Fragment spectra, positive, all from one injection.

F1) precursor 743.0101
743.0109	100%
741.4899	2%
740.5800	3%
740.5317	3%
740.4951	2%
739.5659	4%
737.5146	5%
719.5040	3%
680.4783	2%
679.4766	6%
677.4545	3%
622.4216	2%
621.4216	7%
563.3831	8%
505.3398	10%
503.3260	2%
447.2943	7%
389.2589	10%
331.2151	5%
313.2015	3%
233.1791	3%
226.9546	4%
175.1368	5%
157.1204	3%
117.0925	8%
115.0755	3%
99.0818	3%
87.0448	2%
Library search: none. Formula: undetermined. By mass alone: 117.0925 C6H13O2+, 87.0448 C4H7O2+. RT 570 s.

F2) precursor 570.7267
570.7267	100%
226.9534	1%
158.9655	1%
Reads as inorganic or metal-containing ion. This scan alone may not settle the call. RT 600 s.

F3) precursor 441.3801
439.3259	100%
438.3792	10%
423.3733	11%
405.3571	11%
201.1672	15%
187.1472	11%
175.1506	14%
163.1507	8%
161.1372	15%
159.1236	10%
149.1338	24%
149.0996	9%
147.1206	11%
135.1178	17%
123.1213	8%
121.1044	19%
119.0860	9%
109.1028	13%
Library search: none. Formula: undetermined. Losses from the precursor: 2 H2O to 405.3571. By mass alone: 149.1338 C11H17+, 135.1178 C10H15+, 109.1028 C8H13+. RT 501 s.

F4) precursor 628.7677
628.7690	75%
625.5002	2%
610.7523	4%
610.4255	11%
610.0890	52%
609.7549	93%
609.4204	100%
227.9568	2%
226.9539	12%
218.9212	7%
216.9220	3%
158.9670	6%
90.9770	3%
Reads as inorganic or metal-containing ion. This scan alone may not settle the call. RT 634 s.

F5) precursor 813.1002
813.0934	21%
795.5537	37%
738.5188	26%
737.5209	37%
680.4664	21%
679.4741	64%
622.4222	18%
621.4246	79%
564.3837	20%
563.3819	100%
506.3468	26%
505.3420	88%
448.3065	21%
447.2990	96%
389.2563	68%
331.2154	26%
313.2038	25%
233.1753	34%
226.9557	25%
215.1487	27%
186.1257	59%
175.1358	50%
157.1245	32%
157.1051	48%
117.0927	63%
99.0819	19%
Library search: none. Formula: undetermined. By mass alone: 117.0927 C6H13O2+, 99.0819 C6H11O+. RT 588 s.

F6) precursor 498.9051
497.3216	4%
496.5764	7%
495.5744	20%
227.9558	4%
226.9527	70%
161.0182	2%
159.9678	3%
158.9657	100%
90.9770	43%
Reads as salt cluster ion (C7H3O10F6Na6+). RT 647 s.

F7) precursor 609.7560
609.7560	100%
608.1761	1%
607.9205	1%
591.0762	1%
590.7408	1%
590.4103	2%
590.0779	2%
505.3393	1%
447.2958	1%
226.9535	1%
Reads as inorganic or metal-containing ion. This scan alone may not settle the call. RT 624 s.

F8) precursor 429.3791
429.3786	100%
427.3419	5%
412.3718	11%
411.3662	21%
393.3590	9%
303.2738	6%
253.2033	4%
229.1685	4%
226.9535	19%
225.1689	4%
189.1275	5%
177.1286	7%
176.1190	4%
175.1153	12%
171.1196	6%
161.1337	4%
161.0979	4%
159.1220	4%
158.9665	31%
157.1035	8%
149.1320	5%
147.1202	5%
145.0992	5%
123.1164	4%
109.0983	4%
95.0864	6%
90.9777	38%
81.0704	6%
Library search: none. Formula: undetermined. Losses from the precursor: H2O to 411.3662, 2 H2O to 393.3590. By mass alone: 95.0864 C7H11+, 81.0704 C6H9+. RT 566 s.

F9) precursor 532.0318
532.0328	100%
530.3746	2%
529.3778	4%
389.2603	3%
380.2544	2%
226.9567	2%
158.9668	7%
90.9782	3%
Reads as inorganic or metal-containing ion. RT 576 s.

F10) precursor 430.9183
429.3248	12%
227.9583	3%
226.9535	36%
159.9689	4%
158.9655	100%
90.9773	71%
Reads as salt cluster ion (C6H6O12Na7+). RT 637 s.

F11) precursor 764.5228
764.5215	100% C43H75NO8P+ precursor
762.5014	4%
761.5314	3%
233.1786	3%
226.9531	9%
216.9244	2%
184.0763	12% C12H10NO+
175.1358	6%
157.1217	2% C9H17O2+
137.1085	3%
117.0952	3%
115.0755	3% C6H11O2+
87.0454	3% C4H7O2+
Ion formula probably C43H75NO8P+. RT 580 s.

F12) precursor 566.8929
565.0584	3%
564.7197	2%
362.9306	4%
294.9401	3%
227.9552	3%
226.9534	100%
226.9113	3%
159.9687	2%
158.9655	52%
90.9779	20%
Reads as inorganic or metal-containing ion. RT 650 s.

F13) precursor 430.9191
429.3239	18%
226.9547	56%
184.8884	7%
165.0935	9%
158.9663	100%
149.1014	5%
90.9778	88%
Reads as salt cluster ion (C6H6O12Na7+). RT 607 s.

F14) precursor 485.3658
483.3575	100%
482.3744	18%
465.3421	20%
Ion formula probably C29H50NaO4+. Another ion of the same compound would help confirm this. RT 499 s.

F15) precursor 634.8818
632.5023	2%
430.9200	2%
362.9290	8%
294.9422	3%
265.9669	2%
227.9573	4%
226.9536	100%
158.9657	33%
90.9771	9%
Reads as inorganic or metal-containing ion. RT 650 s.

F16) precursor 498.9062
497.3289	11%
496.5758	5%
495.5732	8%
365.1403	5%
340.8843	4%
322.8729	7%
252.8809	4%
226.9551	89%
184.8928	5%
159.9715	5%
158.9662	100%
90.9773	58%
Reads as salt cluster ion (C7H3O10F6Na6+). RT 604 s.

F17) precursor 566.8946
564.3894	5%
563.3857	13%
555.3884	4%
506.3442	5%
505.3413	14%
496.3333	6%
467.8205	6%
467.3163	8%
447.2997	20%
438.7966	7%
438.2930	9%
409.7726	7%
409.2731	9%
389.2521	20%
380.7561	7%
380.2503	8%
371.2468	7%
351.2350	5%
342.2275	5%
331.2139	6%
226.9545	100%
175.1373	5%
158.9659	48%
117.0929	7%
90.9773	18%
Reads as salt cluster ion (C8O8F12Na5+). This scan alone may not settle the call. RT 604 s.

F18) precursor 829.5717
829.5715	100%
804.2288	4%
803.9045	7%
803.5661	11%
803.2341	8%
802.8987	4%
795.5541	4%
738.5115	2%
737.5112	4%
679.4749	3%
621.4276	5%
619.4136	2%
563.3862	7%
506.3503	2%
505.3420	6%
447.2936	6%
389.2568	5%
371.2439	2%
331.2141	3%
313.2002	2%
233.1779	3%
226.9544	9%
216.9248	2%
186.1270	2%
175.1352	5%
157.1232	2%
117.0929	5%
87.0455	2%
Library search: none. Formula: undetermined. Losses from the precursor: C3H9NO2 to 738.5115. By mass alone: 87.0455 C4H7O2+. RT 606 s.

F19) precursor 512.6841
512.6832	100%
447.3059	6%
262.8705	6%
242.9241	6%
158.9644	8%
Reads as inorganic or metal-containing ion. This scan alone may not settle the call. RT 565 s.

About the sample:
Organism or sample type: Homo sapiens
Mass spectrometer: impact
Material: feces
Clinical group: healthy
Extract: methanol-water (1:1)
Method: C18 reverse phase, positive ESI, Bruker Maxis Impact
Project: SEED Grants - - Fecal
